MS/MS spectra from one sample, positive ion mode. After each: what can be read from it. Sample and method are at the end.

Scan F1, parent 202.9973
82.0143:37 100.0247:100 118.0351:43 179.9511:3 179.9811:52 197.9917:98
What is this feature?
Reads as magnesium adduct ion (MgC4H7N2O4S+). Confidence 0.50. RT 0.8 min.

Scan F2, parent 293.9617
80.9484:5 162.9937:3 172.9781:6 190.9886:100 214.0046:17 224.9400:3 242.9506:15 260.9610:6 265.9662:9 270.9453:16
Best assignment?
Reads as inorganic or metal-containing ion. Confidence 0.80. RT 0.8 min.

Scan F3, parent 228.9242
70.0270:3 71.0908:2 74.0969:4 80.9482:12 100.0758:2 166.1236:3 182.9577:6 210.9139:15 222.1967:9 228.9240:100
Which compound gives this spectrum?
Reads as inorganic or metal-containing ion. Confidence 0.80. RT 0.8 min.

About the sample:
Source given for the study: environmental samples
Acquired on: Q Exactive
This injection: method: LC-MS/MS positive mode, Q Exactive; material: seawater dissolved organic matter (PPL extract); setting: shipboard incubation experiment
Study: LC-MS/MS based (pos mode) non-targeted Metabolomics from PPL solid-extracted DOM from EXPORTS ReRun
Keywords: dom, EXPORTS, Marine Metabolomics
Accession: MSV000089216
